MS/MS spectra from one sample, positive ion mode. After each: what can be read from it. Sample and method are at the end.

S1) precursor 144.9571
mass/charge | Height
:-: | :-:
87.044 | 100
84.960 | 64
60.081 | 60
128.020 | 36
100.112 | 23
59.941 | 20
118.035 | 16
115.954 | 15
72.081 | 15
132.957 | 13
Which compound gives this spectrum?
Reads as inorganic or metal-containing ion. This scan alone may not settle the call. RT 0.2 min.

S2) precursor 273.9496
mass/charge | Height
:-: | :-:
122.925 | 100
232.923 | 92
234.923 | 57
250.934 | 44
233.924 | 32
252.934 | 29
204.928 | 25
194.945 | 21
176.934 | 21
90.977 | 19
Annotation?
Reads as inorganic or metal-containing ion. RT 0.2 min.

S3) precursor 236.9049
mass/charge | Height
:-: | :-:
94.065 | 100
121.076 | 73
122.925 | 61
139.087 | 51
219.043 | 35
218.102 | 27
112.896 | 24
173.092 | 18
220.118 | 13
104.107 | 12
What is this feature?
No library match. Formula: undetermined. RT 0.2 min.

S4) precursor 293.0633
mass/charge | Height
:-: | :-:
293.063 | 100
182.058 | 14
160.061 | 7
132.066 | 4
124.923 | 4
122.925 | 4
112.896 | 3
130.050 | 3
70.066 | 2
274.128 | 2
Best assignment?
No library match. Formula: undetermined. Small ions: 160.061 C6H10NO4+, 132.066 C5H10NO3+, 130.050 C5H8NO3+, 70.066 C4H8N+. Commonly read as 70.066 (proline immonium), though other structures fit. RT 0.3 min.

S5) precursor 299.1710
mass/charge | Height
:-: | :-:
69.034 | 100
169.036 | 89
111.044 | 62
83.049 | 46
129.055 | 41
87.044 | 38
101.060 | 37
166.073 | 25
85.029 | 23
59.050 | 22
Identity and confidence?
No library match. Formula: undetermined. Small ions: 87.044 C4H7O2+, 85.029 C4H5O2+, 83.049 C5H7O+, 69.034 C4H5O+, 59.050 C3H7O+. RT 0.4 min.

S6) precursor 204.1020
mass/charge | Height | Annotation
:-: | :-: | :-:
204.102 | 100 | C12H14NO2+ (precursor)
86.097 | 33 | 
81.034 | 20 | C5H5O+
112.076 | 10 | C6H10NO+ (loss of C6H4O)
100.076 | 10 | C5H10NO+
158.118 | 10 | 
138.055 | 10 | C7H8NO2+ (loss of C5H6)
144.066 | 8 | 
126.055 | 7 | C6H8NO2+ (loss of C6H6)
130.050 | 6 | 
Which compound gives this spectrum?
Ion formula probably C12H14NO2+. This scan alone may not settle the call. RT 0.4 min.

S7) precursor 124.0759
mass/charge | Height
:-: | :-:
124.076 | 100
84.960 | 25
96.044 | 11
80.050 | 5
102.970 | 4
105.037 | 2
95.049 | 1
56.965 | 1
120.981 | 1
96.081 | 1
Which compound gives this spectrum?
Ion formula C7H10NO+; adduct and structure open. This scan alone may not settle the call. RT 0.3 min.

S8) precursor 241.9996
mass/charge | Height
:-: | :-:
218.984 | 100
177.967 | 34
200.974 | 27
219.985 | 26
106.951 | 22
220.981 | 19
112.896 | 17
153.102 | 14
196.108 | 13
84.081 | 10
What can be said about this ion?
Reads as inorganic or metal-containing ion. This scan alone may not settle the call. RT 0.2 min.

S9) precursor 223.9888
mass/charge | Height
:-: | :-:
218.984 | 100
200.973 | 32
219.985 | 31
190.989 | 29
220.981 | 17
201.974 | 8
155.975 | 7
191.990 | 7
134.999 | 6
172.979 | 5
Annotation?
Reads as metal adduct ion. RT 0.2 min.

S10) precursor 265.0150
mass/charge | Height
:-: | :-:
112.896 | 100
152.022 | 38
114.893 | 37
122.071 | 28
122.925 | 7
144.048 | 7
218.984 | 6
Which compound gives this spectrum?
Reads as inorganic or metal-containing ion. This scan alone may not settle the call. RT 0.2 min.

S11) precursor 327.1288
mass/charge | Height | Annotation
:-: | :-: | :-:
127.039 | 100 | C6H7O3+
109.029 | 36 | C6H5O2+
85.028 | 34 | C4H5O2+
129.055 | 32 | C6H9O3+
81.034 | 31 | C5H5O+
69.034 | 19 | C4H5O+
99.044 | 19 | C5H7O2+
111.044 | 15 | C6H7O2+
97.028 | 13 | C5H5O2+
199.061 | 11 | C9H11O5+
Which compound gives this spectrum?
Ion formula C12H23O10+; adduct and structure open. Likely class: Fatty Acyls. RT 0.3 min.
Candidates for C12H24O11 [M+H-H2O]+, with the chance of each: maltitol, OCC(O)C(O)C(OC1OC(CO)C(O)C(O)C1O)C(O)CO (0.28) | alpha-Galf-(1->2)-Gal-OH, OCC(O)C(O)C(O)C(CO)OC1OC(C(O)CO)C(O)C1O (0.03) | none of these (0.69)

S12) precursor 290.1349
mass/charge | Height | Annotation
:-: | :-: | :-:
290.135 | 100 | C11H20N3O6+ (precursor)
130.050 | 19 | C5H8NO3+
200.103 | 15 | C8H14N3O3+ (loss of C3H6O3)
146.093 | 9 | C5H12N3O2+
84.081 | 9 | C5H10N+
126.055 | 5 | C6H8NO2+
81.034 | 5 | C5H5O+
97.028 | 5 | C5H5O2+
111.044 | 4 | C6H7O2+
272.125 | 4 | C11H18N3O5+ (loss of H2O)
Identity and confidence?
Ion formula probably C11H20N3O6+. RT 0.3 min.

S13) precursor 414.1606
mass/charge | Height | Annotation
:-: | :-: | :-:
127.039 | 100 | C6H7O3+
109.029 | 29 | C6H5O2+
85.029 | 28 | C4H5O2+
81.034 | 21 | C5H5O+
175.060 | 21 | C7H11O5+
97.029 | 17 | C5H5O2+
199.061 | 15 | C9H11O5+
69.034 | 13 | C4H5O+
99.044 | 13 | C5H7O2+
145.050 | 12 | C6H9O4+
What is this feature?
C15H28NO12+; most likely C15H24O12 as [M+NH4]+. No structure assigned. RT 0.4 min.

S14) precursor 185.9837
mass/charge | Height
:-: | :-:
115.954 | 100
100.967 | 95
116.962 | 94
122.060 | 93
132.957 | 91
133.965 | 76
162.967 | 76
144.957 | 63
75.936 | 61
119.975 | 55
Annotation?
Reads as inorganic or metal-containing ion. RT 0.2 min.

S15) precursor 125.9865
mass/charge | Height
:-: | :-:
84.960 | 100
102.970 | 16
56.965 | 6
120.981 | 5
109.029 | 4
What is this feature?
Likely calcium adduct ion: CaC3H4NO2+. RT 0.4 min.

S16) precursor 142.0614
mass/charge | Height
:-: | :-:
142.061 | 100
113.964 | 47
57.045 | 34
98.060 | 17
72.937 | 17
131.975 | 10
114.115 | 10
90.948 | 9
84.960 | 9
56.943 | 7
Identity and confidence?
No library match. Formula: undetermined. Small ions: 98.060 C5H8NO+, 57.045 C2H5N2+. RT 0.4 min.

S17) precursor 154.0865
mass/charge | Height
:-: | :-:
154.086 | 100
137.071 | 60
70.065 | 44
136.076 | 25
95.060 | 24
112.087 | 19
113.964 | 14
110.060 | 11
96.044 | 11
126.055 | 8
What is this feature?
Ion formula probably C8H12NO2+. RT 0.3 min.

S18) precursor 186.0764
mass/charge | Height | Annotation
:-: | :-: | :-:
170.081 | 100 | 
84.045 | 55 | C4H6NO+
140.071 | 25 | C7H10NO2+ (loss of CH2O2)
142.087 | 23 | C7H12NO2+ (loss of CO2)
167.082 | 19 | 
124.076 | 15 | C7H10NO+ (loss of CH2O3)
186.077 | 14 | C8H12NO4+ (precursor)
128.071 | 12 | C6H10NO2+ (loss of C2H2O2)
138.055 | 11 | C7H8NO2+ (loss of CH4O2)
115.050 | 11 | 
Best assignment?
Ion formula C8H12NO4+; adduct and structure open. RT 0.4 min.

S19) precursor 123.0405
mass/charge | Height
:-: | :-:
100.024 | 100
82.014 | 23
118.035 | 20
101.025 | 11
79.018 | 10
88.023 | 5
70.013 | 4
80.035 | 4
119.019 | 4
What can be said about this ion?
Likely magnesium adduct ion: MgC4H7N2O+. RT 0.2 min.

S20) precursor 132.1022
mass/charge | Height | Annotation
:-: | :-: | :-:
132.102 | 100 | C6H14NO2+ (precursor)
86.097 | 21 | C5H12N+ (loss of CH2O2)
58.066 | 11 | C3H8N+ (loss of C3H6O2)
59.073 | 10 | 
74.024 | 8 | C2H4NO2+ (loss of C4H10)
88.039 | 5 | C3H6NO2+ (loss of C3H8)
72.081 | 4 | C4H10N+ (loss of C2H4O2)
101.060 | 4 | C5H9O2+ (loss of CH5N)
114.092 | 3 | C6H12NO+ (loss of H2O)
70.065 | 3 | C4H8N+ (loss of C2H6O2)
What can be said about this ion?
C6H14NO2+; most likely C6H13NO2 as [M+H]+. No structure assigned. RT 0.3 min.
Candidates, with the chance of each: Leucine, CC(C)CC(N)C(=O)O as [M+H]+ (0.06) | Alanine betaine, CC(C(=O)[O-])[N+](C)(C)C as [M+H]+ (0.04) | 2-hydroxy-4,4-dimethylmorpholin-4-ium, C[N+]1(C)CCOC(O)C1 as [M]+ (0.03) | none of these (0.87)

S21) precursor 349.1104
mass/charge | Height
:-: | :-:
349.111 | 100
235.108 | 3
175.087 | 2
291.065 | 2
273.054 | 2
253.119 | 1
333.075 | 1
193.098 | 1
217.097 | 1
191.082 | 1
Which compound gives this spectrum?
Ion formula C12H22NaO10+; adduct and structure open. This ion alone may not settle the call. RT 0.3 min.

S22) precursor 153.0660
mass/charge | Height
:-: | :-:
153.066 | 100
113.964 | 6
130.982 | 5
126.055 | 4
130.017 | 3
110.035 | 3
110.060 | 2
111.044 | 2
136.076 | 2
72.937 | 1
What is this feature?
Ion formula C7H9N2O2+; adduct and structure open. RT 0.4 min.

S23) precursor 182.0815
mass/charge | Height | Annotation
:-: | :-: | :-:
96.044 | 100 | C5H6NO+ (loss of C4H6O2)
113.964 | 95 | 
87.044 | 93 | C4H7O2+ (loss of C5H5NO)
182.082 | 85 | C9H12NO3+ (precursor)
136.076 | 34 | C8H10NO+ (loss of CH2O2)
131.975 | 23 | 
141.959 | 18 | 
129.055 | 18 | C6H9O3+ (loss of C3H3N)
159.969 | 13 | 
165.055 | 11 | C9H9O3+ (loss of NH3)
Which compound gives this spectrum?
Tentatively Tyrosine, NC(Cc1ccc(O)cc1)C(=O)O (C9H11NO3, [M+H]+). RT 0.3 min.
Candidates for C9H11NO3 [M+H]+, with the chance of each: Tyrosine, NC(Cc1ccc(O)cc1)C(=O)O (0.65) | none of these (0.35)

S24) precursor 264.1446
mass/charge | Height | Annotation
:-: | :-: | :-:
200.129 | 100 | C10H18NO3+ (loss of CH2O2 + H2O)
246.134 | 92 | C11H20NO5+ (loss of H2O)
122.072 | 82 | 
228.123 | 57 | C11H18NO4+ (loss of 2 H2O)
127.087 | 53 | 
218.139 | 29 | C10H20NO4+ (loss of CH2O2)
142.087 | 25 | C7H12NO2+
86.097 | 25 | C5H12N+
248.165 | 22 | 
131.058 | 20 | 
Identity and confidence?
C11H22NO6+; most likely C11H21NO6 as [M+H]+. No structure assigned. Likely class: Carboxylic acids and derivatives. RT 0.4 min.
Candidates for C11H21NO6 [M+H]+, with the chance of each: CC(C)CC(NCC(=O)C(O)C(O)CO)C(=O)O (0.13) | none of these (0.87)

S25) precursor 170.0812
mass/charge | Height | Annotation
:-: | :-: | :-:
100.112 | 100 | 
152.071 | 88 | C8H10NO2+ (loss of H2O)
170.081 | 79 | C8H12NO3+ (precursor)
130.050 | 68 | C5H8NO3+ (loss of C3H4)
126.055 | 50 | C6H8NO2+ (loss of C2H4O)
142.147 | 44 | 
84.045 | 43 | C4H6NO+ (loss of C4H6O2)
99.055 | 43 | 
152.082 | 43 | 
156.064 | 38 | 
Best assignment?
Ion formula probably C8H12NO3+. RT 0.3 min.

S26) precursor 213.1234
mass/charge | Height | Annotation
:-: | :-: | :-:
213.124 | 100 | C10H17N2O3+ (precursor)
82.065 | 77 | C5H8N+
70.065 | 62 | C4H8N+
196.109 | 46 | 
72.081 | 26 | C4H10N+
195.113 | 23 | C10H15N2O2+ (loss of H2O)
194.082 | 21 | 
116.071 | 18 | C5H10NO2+ (loss of C5H7NO)
196.097 | 16 | C10H14NO3+ (loss of NH3)
87.044 | 16 | C4H7O2+
What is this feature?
C10H17N2O3+; most likely C10H16N2O3 as [M+H]+. No structure assigned. Likely class: Carboxylic acids and derivatives. RT 0.3 min.

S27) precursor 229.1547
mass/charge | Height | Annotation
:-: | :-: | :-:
229.155 | 100 | C11H21N2O3+ (precursor)
81.034 | 16 | C5H5O+
142.087 | 13 | C7H12NO2+ (loss of C4H9NO)
111.044 | 10 | C6H7O2+
70.065 | 9 | C4H8N+
212.092 | 8 | 
194.082 | 7 | 
182.082 | 7 | 
98.060 | 5 | C5H8NO+
86.060 | 5 | C4H8NO+
What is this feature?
Ion formula C11H21N2O3+; adduct and structure open. This scan alone may not settle the call. RT 0.4 min.

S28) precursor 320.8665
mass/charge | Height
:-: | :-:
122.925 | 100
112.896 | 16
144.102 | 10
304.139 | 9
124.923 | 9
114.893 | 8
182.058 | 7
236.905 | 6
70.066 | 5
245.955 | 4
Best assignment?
Reads as inorganic or metal-containing ion. This scan alone may not settle the call. RT 0.2 min.

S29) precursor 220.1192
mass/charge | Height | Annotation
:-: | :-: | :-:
220.119 | 100 | C10H14N5O+ (precursor)
148.062 | 13 | C6H6N5+ (loss of C4H8O)
202.109 | 12 | C10H12N5+ (loss of H2O)
160.062 | 9 | C7H6N5+ (loss of C3H8O)
72.081 | 5 | C4H10N+
150.951 | 3 | 
178.946 | 2 | 
134.956 | 2 | 
74.060 | 2 | C3H8NO+
86.097 | 1 | 
What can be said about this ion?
Likely Zeatin, CC(=CCNc1nc[nH]c2ncnc1-2)CO or a close isomer (C10H13N5O, [M+H]+). RT 0.3 min.
Candidates for C10H13N5O [M+H]+, with the chance of each: Zeatin, CC(=CCNc1nc[nH]c2ncnc1-2)CO (0.48) | 1-(7H-purin-6-yl)piperidin-4-ol, OC1CCN(c2ncnc3nc[nH]c23)CC1 (0.06) | none of these (0.46)

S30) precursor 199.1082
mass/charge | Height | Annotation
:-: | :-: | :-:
199.108 | 100 | C9H15N2O3+ (precursor)
181.097 | 86 | C9H13N2O2+ (loss of H2O)
163.087 | 82 | C9H11N2O+ (loss of 2 H2O)
127.050 | 53 | C5H7N2O2+ (loss of C4H8O)
171.088 | 51 | 
128.951 | 23 | 
70.065 | 20 | C4H8N+
182.082 | 19 | C9H12NO3+ (loss of NH3)
156.065 | 19 | 
131.975 | 15 | 
Annotation?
C9H15N2O3+; most likely C9H14N2O3 as [M+H]+. No structure assigned. RT 0.4 min.
Candidates for C9H14N2O3 [M+H]+, with the chance of each: 2-Methyl-3-(2',3',4'-trihydroxybutyl)pyrazine, Cc1nccnc1CC(O)C(O)CO (0.08) | 4-(6-methylpyrazin-2-yl)butane-1,2,3-triol, Cc1cncc(CC(O)C(O)CO)n1 (0.04) | none of these (0.88)

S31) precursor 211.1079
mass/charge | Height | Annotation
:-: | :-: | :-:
194.093 | 100 | 
211.108 | 71 | C10H15N2O3+ (precursor)
101.060 | 56 | C5H9O2+
111.055 | 49 | C5H7N2O+
194.082 | 28 | C10H12NO3+ (loss of NH3)
55.055 | 25 | C4H7+
152.082 | 24 | 
195.077 | 12 | C9H11N2O3+ (loss of CH4)
166.086 | 12 | C9H12NO2+ (loss of CH3NO)
110.060 | 11 | C6H8NO+
Best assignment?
Ion formula probably C10H15N2O3+. RT 0.4 min.

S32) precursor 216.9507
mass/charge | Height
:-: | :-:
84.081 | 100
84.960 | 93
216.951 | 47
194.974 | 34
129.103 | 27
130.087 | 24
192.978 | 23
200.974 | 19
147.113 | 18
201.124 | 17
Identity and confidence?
Reads as inorganic or metal-containing ion. This scan alone may not settle the call. RT 0.2 min.

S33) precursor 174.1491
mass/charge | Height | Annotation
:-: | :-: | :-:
174.149 | 100 | C9H20NO2+ (precursor)
128.071 | 26 | 
60.081 | 23 | C3H10N+
58.066 | 6 | C3H8N+
130.087 | 6 | C6H12NO2+ (loss of C3H8)
156.066 | 5 | 
112.076 | 4 | C6H10NO+ (loss of C3H10O)
59.073 | 4 | 
84.044 | 3 | C4H6NO+ (loss of C5H14O)
69.070 | 3 | C5H9+
Identity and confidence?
Ion formula C9H20NO2+; adduct and structure open. RT 0.4 min.

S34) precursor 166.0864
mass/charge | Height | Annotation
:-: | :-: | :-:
166.086 | 100 | C9H12NO2+ (precursor)
84.960 | 9 | 
96.044 | 5 | C5H6NO+ (loss of C4H6O)
150.055 | 4 | C8H8NO2+ (loss of CH4)
74.024 | 3 | C2H4NO2+ (loss of C7H8)
57.034 | 3 | C3H5O+
129.055 | 2 | 
120.081 | 2 | C8H10N+ (loss of CH2O2)
123.044 | 2 | C7H7O2+ (loss of C2H5N)
151.063 | 1 | C8H9NO2+•
Best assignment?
C9H12NO2+; most likely C9H11NO2 as [M+H]+. No structure assigned. RT 0.3 min.
Candidates for C9H11NO2 [M+H]+, with the chance of each: 4-(Dimethylamino)benzoic acid, CN(C)c1ccc(C(=O)O)cc1 (0.17) | none of these (0.83)

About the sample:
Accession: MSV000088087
